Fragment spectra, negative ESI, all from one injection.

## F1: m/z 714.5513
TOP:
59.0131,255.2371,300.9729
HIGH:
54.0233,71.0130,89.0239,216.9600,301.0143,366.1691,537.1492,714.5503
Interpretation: Ion formula C40H76NO9-; adduct and structure open. A better scan would help confirm this. Some main peaks are unassigned, so the spectrum may be mixed. The spectrum may be mixed. Eluted at 8.3 min. Energy setting: 40.

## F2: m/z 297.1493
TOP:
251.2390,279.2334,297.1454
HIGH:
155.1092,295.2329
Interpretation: Ion formula probably C14H26NaO3S-. Another ion of the same compound would help confirm this. The spectrum may be mixed. Eluted at 8.3 min. Energy setting: 40.

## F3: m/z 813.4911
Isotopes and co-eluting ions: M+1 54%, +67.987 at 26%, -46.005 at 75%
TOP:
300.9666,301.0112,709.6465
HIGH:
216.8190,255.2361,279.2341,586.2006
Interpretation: Ion formula probably C43H74O12P-. Another ion of the same compound would help confirm this. Some main peaks are unassigned, so the spectrum may be mixed. Eluted at 8.3 min. Energy setting: 40.

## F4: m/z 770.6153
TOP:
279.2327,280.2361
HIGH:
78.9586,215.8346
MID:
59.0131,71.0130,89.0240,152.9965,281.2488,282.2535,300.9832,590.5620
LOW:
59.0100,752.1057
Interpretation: Ion formula probably C44H84NO9-. A better scan would help confirm this. Some main peaks are unassigned, so the spectrum may be mixed. The spectrum may be mixed. Eluted at 8.3 min. Energy setting: 40.

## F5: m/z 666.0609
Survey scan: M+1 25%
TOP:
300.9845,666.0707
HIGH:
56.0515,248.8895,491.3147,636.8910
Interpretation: Reads as inorganic or metal-containing ion. Confidence 0.65. Eluted at 8.3 min. Energy setting: 40.

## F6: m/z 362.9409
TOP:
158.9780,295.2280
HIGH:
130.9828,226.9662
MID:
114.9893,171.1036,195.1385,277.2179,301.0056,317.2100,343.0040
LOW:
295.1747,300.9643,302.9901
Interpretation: Reads as inorganic or metal-containing ion. A better scan would help confirm this. Confidence 0.78. The spectrum may be mixed. Eluted at 8.4 min. Energy setting: 40.

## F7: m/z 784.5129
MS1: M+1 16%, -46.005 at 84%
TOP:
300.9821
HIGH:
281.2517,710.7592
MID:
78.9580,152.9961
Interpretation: Ion formula probably C42H75NO10P-. Some main peaks are unassigned, so the spectrum may be mixed. Eluted at 8.3 min. Energy setting: 40.

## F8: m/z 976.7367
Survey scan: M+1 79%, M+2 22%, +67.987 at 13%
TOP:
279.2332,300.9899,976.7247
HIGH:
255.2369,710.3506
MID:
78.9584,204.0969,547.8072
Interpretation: Ion formula probably C57H103NO9P-. A better scan would help confirm this. Eluted at 8.3 min. Energy setting: 40.

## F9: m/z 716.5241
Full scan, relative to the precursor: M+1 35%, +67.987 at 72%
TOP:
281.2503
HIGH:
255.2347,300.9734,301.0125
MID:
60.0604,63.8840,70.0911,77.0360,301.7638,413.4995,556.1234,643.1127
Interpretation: Ion formula C39H75NO8P-; adduct and structure open. Eluted at 8.3 min. Energy setting: 40.

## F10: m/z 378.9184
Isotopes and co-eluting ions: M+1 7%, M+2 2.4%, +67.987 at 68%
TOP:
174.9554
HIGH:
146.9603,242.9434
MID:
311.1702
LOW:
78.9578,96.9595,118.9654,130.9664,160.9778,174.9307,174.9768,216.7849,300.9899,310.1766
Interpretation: Reads as inorganic or metal-containing ion. Confidence 0.80. Eluted at 8.3 min. Energy setting: 40.

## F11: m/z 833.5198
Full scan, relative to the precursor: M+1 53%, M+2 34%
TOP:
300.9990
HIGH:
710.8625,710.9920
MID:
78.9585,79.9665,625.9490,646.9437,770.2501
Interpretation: Ion formula C43H78O13P-; adduct and structure open. A better scan would help confirm this. Eluted at 8.3 min. Energy setting: 40.

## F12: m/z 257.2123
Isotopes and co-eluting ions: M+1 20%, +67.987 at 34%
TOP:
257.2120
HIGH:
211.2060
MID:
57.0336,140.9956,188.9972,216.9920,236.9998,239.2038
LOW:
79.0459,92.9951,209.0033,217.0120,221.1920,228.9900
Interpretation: Ion formula C15H29O3-; adduct and structure open. Eluted at 8.3 min. Energy setting: 40.

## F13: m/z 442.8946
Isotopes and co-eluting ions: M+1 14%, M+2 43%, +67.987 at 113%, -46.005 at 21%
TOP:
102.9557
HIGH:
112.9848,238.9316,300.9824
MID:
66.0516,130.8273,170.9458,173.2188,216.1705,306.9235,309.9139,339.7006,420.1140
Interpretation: Reads as inorganic or metal-containing ion. Confidence 0.80. Eluted at 8.3 min. Energy setting: 40.

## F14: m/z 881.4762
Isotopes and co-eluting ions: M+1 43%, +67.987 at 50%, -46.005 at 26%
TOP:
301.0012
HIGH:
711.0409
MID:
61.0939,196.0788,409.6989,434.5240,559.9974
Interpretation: Ion formula probably C44H73F3O12P-. Another ion of the same compound would help confirm this. Eluted at 8.3 min. Energy setting: 40.

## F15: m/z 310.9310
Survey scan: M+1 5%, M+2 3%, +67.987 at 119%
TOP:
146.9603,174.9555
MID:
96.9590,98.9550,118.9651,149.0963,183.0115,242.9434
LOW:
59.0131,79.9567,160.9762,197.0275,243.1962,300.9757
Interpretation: Reads as inorganic or metal-containing ion. Confidence 0.80. Eluted at 8.3 min. Energy setting: 40.

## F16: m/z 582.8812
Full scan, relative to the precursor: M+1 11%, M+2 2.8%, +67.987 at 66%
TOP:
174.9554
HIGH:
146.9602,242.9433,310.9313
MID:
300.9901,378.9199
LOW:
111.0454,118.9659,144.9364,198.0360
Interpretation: Reads as inorganic or metal-containing ion. Confidence 0.80. Eluted at 8.3 min. Energy setting: 40.

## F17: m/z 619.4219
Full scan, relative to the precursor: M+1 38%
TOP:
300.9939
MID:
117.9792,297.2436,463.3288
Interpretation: Ion formula probably C36H59O8-. A better scan would help confirm this. Some main peaks are unassigned, so the spectrum may be mixed. Eluted at 8.3 min. Energy setting: 40.

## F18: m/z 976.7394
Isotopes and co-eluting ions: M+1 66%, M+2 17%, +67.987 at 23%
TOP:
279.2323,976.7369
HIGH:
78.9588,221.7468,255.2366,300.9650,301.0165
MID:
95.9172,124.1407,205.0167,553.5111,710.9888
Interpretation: Ion formula probably C57H103NO9P-. A better scan would help confirm this. Eluted at 8.3 min. Energy setting: 40.

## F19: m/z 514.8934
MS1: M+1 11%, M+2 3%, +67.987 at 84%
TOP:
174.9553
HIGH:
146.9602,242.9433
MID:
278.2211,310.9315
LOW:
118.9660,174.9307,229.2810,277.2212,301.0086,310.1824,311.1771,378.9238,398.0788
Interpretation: Reads as inorganic or metal-containing ion. Confidence 0.80. Eluted at 8.4 min. Energy setting: 40.

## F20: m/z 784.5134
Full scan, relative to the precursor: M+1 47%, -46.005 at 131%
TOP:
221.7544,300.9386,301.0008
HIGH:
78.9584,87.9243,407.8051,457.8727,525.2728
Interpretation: Ion formula probably C42H75NO10P-. Eluted at 8.3 min. Energy setting: 40.

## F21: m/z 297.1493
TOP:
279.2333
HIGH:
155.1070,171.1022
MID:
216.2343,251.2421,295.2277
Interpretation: Formula: undetermined. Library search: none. The spectrum may be mixed. Eluted at 8.3 min. Energy setting: 40.

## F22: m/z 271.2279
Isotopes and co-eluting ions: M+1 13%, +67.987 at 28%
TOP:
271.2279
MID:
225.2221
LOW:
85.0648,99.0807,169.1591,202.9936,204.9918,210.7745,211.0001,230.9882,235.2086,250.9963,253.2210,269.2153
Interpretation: Ion formula C16H31O3-; adduct and structure open. Eluted at 8.3 min. Energy setting: 40.

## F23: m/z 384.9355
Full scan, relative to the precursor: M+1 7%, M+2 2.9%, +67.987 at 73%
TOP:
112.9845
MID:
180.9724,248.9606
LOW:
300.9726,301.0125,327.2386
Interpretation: Probably not a sample metabolite as such: salt cluster ion, C6O6F9Na2-. Confidence 0.96. Eluted at 8.3 min. Energy setting: 40.

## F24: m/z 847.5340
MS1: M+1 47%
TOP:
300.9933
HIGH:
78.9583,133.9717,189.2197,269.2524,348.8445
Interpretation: Ion formula probably C44H80O13P-. A better scan would help confirm this. Eluted at 8.3 min. Energy setting: 40.

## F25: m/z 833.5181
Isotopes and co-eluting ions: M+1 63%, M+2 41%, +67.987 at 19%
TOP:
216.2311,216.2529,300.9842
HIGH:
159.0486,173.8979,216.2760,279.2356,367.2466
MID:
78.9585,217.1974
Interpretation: Ion formula probably C43H78O13P-. Some main peaks are unassigned, so the spectrum may be mixed. Eluted at 8.3 min. Energy setting: 40.

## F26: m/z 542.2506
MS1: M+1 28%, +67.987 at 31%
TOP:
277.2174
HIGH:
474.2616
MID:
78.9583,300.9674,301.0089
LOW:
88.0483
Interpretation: Ion formula probably C24H42NNaO9P-. Another ion of the same compound would help confirm this. Eluted at 8.3 min. Energy setting: 40.

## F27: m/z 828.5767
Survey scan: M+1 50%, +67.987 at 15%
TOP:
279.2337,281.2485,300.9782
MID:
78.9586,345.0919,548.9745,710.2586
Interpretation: Ion formula C45H83NO10P-; adduct and structure open. A better scan would help confirm this. Eluted at 8.3 min. Energy setting: 40.

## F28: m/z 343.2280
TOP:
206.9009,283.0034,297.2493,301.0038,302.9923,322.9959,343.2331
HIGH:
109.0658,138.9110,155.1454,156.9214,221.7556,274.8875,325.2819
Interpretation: Ion formula C22H31O3-; adduct and structure open. The spectrum may be mixed. Eluted at 8.3 min. Energy setting: 40.

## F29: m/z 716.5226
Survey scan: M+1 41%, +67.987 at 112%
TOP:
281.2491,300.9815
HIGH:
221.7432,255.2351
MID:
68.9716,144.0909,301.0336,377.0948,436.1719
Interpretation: Ion formula probably C39H75NO8P-. Eluted at 8.3 min. Energy setting: 40.

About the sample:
Organism: Triticum aestivum
MS platform: Thermo Q Exactive HF-X Orbitrap
Strain: Zhoumai 22
Method: negative polarity, C18
Material: grain
Extract: 80% methanol
Run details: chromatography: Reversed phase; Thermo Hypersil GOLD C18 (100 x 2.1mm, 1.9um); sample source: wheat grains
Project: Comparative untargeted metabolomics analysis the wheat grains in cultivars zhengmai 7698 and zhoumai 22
